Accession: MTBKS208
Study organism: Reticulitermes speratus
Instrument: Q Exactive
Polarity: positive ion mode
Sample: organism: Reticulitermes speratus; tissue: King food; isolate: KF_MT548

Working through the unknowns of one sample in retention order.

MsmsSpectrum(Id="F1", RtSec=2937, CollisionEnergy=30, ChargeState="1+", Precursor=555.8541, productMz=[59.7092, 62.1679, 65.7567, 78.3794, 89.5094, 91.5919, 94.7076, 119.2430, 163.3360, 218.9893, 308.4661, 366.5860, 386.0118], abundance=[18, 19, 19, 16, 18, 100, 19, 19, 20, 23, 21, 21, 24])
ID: Likely inorganic or metal-containing ion. A better scan would help confirm this.

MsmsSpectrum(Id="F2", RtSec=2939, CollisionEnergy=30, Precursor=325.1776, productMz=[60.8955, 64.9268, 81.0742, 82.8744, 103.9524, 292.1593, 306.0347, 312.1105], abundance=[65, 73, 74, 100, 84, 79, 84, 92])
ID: Composition C16H30KO4+; not identified further. Another ion of the same compound would help confirm this. Much of the strong signal is not assigned to this ion.

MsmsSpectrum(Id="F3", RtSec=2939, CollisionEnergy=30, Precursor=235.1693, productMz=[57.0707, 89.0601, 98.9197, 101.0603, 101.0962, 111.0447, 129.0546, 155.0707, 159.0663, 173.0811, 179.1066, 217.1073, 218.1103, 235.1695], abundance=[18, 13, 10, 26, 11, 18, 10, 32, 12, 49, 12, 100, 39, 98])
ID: Composition C15H23O2+; not identified further. Another ion of the same compound would help confirm this. Much of the strong signal is not assigned to this ion.

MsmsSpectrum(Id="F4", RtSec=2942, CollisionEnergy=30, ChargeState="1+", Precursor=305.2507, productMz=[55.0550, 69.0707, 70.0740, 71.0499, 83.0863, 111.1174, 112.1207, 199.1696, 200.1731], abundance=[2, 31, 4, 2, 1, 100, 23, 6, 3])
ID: Best ion formula, uncertain: C16H34NO4+. The selected precursor is its M+1 isotope peak.

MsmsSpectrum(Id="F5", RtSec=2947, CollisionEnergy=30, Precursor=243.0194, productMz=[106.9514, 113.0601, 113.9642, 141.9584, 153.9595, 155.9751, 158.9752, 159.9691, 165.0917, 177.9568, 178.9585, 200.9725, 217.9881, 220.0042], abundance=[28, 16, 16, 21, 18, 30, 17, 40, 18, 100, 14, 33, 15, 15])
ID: Likely inorganic or metal-containing ion. The spectrum may be mixed.

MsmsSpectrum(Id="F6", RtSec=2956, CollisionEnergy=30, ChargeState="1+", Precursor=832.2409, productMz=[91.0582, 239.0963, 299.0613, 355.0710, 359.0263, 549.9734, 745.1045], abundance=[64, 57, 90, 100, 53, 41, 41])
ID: Likely siloxane background ion.

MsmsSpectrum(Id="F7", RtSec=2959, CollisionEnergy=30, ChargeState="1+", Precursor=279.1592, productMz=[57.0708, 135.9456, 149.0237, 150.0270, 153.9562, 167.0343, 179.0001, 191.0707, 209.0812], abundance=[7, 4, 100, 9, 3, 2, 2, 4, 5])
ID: Tentatively Dibutyl phthalate, CCCCOC(=O)c1ccccc1C(=O)OCCCC or a related isomer (C16H22O4, [M+H]+). Class: Benzene and substituted derivatives.
Possible structures for C16H22O4 [M+H]+ (probability): Dibutyl phthalate, CCCCOC(=O)c1ccccc1C(=O)OCCCC, p=0.55 | Diisobutyl phthalate, CC(C)COC(=O)c1ccccc1C(=O)OCC(C)C, p=0.11 | something else, p=0.34
Peak formulas, by exact mass: m/z 57.0708 C4H9+ | m/z 149.0237 C8H5O3+ | m/z 209.0812 C11H13O4+ loss of C5H10

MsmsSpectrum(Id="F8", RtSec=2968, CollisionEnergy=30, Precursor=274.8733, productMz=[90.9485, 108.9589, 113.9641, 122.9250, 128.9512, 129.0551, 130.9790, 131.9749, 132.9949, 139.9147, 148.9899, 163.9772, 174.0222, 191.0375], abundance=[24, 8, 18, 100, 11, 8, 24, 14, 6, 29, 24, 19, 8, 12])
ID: Likely inorganic or metal-containing ion. The spectrum may be mixed.

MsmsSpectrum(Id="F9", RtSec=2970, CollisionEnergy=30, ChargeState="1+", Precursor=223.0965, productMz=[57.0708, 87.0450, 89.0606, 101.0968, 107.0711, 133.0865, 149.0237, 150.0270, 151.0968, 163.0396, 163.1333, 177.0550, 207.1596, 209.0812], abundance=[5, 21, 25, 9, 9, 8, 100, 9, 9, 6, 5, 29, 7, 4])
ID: Likely Diethyl phthalate, CCOC(=O)c1ccccc1C(=O)OCC (C12H14O4, [M+H]+).
Possible structures for C12H14O4 [M+H]+ (probability): Diethyl phthalate, CCOC(=O)c1ccccc1C(=O)OCC, p=0.85 | something else, p=0.15
Peak formulas, by exact mass: m/z 57.0708 C4H9+ | m/z 87.0450 C4H7O2+ | m/z 89.0606 C4H9O2+ | m/z 107.0711 C4H11O3+ | m/z 149.0237 C8H5O3+ loss of C4H10O | m/z 163.0396 C9H7O3+ loss of C3H8O | m/z 177.0550 C10H9O3+ loss of C2H6O | m/z 209.0812 C11H13O4+ loss of CH2

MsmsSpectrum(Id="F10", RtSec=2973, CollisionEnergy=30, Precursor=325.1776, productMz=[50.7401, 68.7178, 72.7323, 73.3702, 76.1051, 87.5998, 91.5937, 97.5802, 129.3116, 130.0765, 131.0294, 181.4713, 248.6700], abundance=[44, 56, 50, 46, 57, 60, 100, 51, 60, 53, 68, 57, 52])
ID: Composition C16H30KO4+; not identified further. Another ion of the same compound would help confirm this. Much of the strong signal is not assigned to this ion.

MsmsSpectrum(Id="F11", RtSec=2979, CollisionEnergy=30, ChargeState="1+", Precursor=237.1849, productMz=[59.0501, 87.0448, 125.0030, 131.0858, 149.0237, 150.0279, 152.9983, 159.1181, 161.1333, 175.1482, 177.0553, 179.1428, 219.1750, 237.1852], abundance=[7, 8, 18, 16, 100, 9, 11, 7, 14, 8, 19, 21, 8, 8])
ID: Likely formula C15H24O2 ([M+H]+, ion C15H25O2+). Much of the strong signal is not assigned to this ion. The spectrum may be mixed.

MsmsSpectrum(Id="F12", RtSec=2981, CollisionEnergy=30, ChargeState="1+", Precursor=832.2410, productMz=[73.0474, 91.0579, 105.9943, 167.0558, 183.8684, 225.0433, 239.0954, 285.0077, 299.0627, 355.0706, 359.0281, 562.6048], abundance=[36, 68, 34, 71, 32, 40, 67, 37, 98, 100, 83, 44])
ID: Likely siloxane background ion.

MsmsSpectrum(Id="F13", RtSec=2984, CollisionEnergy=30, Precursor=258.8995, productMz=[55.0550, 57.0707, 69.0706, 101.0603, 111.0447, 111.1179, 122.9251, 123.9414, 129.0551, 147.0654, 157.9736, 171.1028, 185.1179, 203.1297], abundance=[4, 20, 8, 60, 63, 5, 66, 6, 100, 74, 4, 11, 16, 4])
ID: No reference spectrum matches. No formula scored well. The spectrum may be mixed.

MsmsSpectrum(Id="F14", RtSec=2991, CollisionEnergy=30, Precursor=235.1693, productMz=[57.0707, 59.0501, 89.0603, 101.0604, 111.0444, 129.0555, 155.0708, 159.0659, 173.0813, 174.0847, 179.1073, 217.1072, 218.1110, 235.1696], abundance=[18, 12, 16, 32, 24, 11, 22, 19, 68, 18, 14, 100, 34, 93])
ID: Best ion formula, uncertain: C15H23O2+. This spectrum alone may not be enough to confirm it. Much of the strong signal is not assigned to this ion.

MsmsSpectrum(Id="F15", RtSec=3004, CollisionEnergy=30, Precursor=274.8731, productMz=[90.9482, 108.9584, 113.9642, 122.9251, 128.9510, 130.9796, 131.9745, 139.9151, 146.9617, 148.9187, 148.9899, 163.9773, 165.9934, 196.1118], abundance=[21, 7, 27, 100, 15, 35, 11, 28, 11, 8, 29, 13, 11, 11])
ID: Likely inorganic or metal-containing ion. The spectrum may be mixed.

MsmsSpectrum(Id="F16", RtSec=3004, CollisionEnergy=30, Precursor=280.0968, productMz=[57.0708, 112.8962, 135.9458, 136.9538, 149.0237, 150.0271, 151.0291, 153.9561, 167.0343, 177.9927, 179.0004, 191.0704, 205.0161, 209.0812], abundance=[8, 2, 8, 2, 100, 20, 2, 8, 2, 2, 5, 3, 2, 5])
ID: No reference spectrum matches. Ranked ion formulas (unconfirmed): C17H14NO3+ (36% of fragment height). The first would be C17H13NO3 as [M+H]+. The spectrum may be mixed.

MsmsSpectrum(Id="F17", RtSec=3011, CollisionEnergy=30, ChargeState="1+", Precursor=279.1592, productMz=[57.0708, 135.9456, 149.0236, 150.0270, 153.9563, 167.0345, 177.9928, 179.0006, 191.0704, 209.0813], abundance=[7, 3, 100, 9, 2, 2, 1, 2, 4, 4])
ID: Tentatively Dibutyl phthalate, CCCCOC(=O)c1ccccc1C(=O)OCCCC or a related isomer (C16H22O4, [M+H]+).
Possible structures for C16H22O4 [M+H]+ (probability): Dibutyl phthalate, CCCCOC(=O)c1ccccc1C(=O)OCCCC, p=0.55 | Diisobutyl phthalate, CC(C)COC(=O)c1ccccc1C(=O)OCC(C)C, p=0.11 | something else, p=0.34
Peak formulas, by exact mass: m/z 57.0708 C4H9+ | m/z 149.0236 C8H5O3+ | m/z 209.0813 C11H13O4+ loss of C5H10

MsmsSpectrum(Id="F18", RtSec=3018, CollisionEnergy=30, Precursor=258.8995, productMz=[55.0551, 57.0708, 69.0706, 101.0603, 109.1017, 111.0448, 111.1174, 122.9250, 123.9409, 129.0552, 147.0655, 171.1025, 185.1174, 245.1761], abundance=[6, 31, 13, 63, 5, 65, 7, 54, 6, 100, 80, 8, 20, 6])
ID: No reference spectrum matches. No formula scored well. The spectrum may be mixed.

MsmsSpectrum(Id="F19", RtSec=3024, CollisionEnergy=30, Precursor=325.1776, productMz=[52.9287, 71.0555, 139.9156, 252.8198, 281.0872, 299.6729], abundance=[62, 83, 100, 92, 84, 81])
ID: Composition C16H30KO4+; not identified further. Another ion of the same compound would help confirm this. Much of the strong signal is not assigned to this ion.

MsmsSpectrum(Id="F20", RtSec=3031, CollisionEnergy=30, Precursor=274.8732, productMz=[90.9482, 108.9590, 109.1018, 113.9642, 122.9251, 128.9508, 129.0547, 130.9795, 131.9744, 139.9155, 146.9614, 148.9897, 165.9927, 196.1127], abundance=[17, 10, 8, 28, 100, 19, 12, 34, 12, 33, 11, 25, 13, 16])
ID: Likely inorganic or metal-containing ion. The spectrum may be mixed.

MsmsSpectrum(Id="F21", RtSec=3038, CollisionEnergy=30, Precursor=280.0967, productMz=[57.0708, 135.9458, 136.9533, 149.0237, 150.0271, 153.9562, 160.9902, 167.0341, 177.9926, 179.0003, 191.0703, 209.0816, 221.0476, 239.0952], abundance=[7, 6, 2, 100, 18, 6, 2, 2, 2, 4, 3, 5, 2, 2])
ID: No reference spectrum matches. Ranked ion formulas (unconfirmed): C17H14NO3+ (39% of fragment height). The first would be C17H13NO3 as [M+H]+. The spectrum may be mixed.

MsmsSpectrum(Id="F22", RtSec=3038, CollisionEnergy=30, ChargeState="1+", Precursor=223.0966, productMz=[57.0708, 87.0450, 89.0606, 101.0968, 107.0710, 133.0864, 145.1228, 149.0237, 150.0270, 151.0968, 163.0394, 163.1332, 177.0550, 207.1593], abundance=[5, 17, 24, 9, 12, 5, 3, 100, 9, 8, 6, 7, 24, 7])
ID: Likely Diethyl phthalate, CCOC(=O)c1ccccc1C(=O)OCC (C12H14O4, [M+H]+).
Possible structures for C12H14O4 [M+H]+ (probability): Diethyl phthalate, CCOC(=O)c1ccccc1C(=O)OCC, p=0.85 | something else, p=0.15
Peak formulas, by exact mass: m/z 57.0708 C4H9+ | m/z 87.0450 C4H7O2+ | m/z 89.0606 C4H9O2+ | m/z 107.0710 C4H11O3+ | m/z 149.0237 C8H5O3+ loss of C4H10O | m/z 163.0394 C9H7O3+ loss of C3H8O | m/z 177.0550 C10H9O3+ loss of C2H6O

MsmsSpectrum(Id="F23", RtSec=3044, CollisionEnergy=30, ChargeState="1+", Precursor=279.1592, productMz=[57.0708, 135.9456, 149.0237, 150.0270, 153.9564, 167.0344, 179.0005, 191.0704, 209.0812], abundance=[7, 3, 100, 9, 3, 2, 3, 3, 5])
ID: Tentatively Dibutyl phthalate, CCCCOC(=O)c1ccccc1C(=O)OCCCC or a related isomer (C16H22O4, [M+H]+).
Possible structures for C16H22O4 [M+H]+ (probability): Dibutyl phthalate, CCCCOC(=O)c1ccccc1C(=O)OCCCC, p=0.55 | Diisobutyl phthalate, CC(C)COC(=O)c1ccccc1C(=O)OCC(C)C, p=0.11 | something else, p=0.34
Peak formulas, by exact mass: m/z 57.0708 C4H9+ | m/z 149.0237 C8H5O3+ | m/z 209.0812 C11H13O4+ loss of C5H10

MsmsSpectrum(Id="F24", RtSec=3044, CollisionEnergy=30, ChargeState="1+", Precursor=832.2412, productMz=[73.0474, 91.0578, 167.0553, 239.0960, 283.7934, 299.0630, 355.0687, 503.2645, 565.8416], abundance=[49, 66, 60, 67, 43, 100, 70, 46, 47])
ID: Likely siloxane background ion.

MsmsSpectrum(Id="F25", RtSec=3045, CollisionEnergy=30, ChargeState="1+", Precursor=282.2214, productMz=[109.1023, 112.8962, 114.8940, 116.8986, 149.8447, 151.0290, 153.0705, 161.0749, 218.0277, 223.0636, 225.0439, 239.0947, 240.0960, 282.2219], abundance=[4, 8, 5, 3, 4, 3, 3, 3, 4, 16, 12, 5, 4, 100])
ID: Likely siloxane background ion. A better scan would help confirm this.

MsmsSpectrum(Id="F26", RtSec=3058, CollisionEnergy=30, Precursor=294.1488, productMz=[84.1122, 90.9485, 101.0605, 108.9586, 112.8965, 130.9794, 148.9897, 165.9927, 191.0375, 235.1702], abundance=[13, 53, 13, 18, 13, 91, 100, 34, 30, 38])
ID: Probably not a sample metabolite as such: iron adduct ion, FeC12H30O4+.

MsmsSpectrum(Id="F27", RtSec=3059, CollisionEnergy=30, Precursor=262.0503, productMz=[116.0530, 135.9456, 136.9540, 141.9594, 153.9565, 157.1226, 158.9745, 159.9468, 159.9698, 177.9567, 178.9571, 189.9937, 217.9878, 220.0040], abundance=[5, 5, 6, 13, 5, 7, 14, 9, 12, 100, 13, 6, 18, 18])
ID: Probably not a sample metabolite as such: iron adduct ion, FeC9H18O5+.

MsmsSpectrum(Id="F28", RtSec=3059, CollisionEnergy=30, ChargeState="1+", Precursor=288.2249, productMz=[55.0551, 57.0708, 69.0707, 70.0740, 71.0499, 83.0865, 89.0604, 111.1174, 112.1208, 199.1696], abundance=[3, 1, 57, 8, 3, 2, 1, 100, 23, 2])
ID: Likely 2,2,4-Trimethyl-1,3-pentadienol diisobutyrate, CC(C)C(=O)OCC(C)(C)C(OC(=O)C(C)C)C(C)C (C16H30O4, [M+H]+). Class: Carboxylic acids and derivatives. The selected precursor is its M+1 isotope peak.

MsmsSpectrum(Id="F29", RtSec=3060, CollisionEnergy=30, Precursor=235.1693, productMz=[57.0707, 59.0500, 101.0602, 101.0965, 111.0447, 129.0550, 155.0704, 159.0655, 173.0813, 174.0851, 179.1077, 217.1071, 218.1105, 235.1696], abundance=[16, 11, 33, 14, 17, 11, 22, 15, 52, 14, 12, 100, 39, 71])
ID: Best ion formula, uncertain: C15H23O2+. This spectrum alone may not be enough to confirm it. Much of the strong signal is not assigned to this ion.
